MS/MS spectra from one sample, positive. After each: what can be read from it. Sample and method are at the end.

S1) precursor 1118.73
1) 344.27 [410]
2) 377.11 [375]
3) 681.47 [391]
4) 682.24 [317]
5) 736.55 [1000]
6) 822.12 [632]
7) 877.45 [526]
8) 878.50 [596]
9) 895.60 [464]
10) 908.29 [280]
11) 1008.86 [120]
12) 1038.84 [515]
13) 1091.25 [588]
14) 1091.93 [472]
Best ion formula, uncertain: C60H96N9O11+. This ion alone may not settle the call. Retention 41.7 min. Energy setting: 35.

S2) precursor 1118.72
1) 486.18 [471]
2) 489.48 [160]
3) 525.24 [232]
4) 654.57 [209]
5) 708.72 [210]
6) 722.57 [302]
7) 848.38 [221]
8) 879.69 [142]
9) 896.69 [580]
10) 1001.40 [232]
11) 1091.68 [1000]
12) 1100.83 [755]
Best ion formula, uncertain: C60H96N9O11+. This ion alone may not settle the call. Retention 41.7 min. Energy setting: 35.

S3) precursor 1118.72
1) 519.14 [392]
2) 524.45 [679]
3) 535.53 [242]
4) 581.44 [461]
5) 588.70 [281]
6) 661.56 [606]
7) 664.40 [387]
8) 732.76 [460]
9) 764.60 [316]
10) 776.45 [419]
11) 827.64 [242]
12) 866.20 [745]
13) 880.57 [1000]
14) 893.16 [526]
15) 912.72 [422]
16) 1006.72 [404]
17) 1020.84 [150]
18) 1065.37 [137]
Best ion formula, uncertain: C60H96N9O11+. This ion alone may not settle the call. Retention 41.7 min. Energy setting: 35.

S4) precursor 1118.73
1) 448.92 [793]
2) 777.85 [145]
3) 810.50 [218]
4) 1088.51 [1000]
Best ion formula, uncertain: C60H96N9O11+. This ion alone may not settle the call. Retention 41.7 min. Energy setting: 35.

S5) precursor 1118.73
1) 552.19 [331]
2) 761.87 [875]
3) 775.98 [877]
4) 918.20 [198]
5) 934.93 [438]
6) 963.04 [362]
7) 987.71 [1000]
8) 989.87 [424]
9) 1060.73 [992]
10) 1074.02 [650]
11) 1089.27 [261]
Best ion formula, uncertain: C60H96N9O11+. This ion alone may not settle the call. Retention 41.8 min. Energy setting: 35.

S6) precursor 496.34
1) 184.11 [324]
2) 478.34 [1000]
Best ion formula, uncertain: C24H51NO7P+. This scan alone may not settle the call. Retention 41.8 min. Energy setting: 35.

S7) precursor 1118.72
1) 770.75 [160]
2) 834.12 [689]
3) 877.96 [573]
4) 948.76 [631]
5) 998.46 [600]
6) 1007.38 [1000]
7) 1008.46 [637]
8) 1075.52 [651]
Best ion formula, uncertain: C60H96N9O11+. This ion alone may not settle the call. Retention 41.8 min. Energy setting: 35.

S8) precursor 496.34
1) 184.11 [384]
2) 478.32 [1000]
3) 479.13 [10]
Best ion formula, uncertain: C24H51NO7P+. This scan alone may not settle the call. Retention 42.0 min. Energy setting: 35.

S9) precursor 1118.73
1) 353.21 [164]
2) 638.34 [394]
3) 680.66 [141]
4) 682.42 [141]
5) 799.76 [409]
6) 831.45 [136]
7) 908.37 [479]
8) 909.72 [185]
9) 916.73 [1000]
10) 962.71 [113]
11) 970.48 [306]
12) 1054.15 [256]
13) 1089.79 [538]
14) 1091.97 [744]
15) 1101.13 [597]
Best ion formula, uncertain: C60H96N9O11+. This ion alone may not settle the call. Retention 42.1 min. Energy setting: 35.

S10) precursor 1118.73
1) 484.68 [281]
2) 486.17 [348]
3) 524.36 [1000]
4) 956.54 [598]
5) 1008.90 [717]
Best ion formula, uncertain: C60H96N9O11+. This ion alone may not settle the call. Retention 42.1 min. Energy setting: 35.

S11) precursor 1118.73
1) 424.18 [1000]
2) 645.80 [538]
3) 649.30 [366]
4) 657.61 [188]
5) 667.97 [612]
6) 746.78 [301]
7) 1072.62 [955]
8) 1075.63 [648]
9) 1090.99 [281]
Best ion formula, uncertain: C60H96N9O11+. This ion alone may not settle the call. Retention 42.1 min. Energy setting: 35.

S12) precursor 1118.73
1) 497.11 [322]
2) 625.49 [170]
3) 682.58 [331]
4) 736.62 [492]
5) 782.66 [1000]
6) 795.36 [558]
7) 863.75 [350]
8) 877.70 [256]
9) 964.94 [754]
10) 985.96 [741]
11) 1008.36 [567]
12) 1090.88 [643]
Best ion formula, uncertain: C60H96N9O11+. This ion alone may not settle the call. Retention 42.2 min. Energy setting: 35.

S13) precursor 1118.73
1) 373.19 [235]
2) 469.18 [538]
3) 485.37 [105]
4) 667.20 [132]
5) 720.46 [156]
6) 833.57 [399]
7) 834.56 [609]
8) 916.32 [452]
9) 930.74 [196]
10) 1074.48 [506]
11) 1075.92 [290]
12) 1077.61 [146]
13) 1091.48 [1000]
Best ion formula, uncertain: C60H96N9O11+. This ion alone may not settle the call. Retention 42.2 min. Energy setting: 35.

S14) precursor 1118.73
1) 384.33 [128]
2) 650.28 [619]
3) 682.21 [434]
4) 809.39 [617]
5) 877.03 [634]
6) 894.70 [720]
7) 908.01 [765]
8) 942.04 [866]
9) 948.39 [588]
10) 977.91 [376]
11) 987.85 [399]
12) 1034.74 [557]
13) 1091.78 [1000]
Best ion formula, uncertain: C60H96N9O11+. This ion alone may not settle the call. Retention 42.2 min. Energy setting: 35.

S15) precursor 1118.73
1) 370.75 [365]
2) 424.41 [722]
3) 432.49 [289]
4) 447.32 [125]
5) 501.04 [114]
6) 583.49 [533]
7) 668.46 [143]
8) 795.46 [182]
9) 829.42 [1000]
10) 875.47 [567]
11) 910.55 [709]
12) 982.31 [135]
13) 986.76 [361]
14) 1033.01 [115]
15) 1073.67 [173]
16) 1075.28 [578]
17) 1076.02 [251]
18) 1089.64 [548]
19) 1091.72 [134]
Best ion formula, uncertain: C60H96N9O11+. This ion alone may not settle the call. Retention 42.3 min. Energy setting: 35.

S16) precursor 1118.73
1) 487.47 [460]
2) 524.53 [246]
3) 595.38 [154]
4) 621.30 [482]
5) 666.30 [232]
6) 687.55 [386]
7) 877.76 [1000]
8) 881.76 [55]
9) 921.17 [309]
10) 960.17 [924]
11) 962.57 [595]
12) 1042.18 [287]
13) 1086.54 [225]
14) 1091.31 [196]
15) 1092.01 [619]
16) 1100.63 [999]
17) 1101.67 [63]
Best ion formula, uncertain: C60H96N9O11+. This ion alone may not settle the call. Retention 42.3 min. Energy setting: 35.

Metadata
Study organism: Brassica oleracea var. capitata
Acquired on: LTQ-FT (Thermo Fisher Scientific)
Run details: tissue: leaf; organism: Brassica oleracea var. capitata; cultivar: Teruyoshi
Study: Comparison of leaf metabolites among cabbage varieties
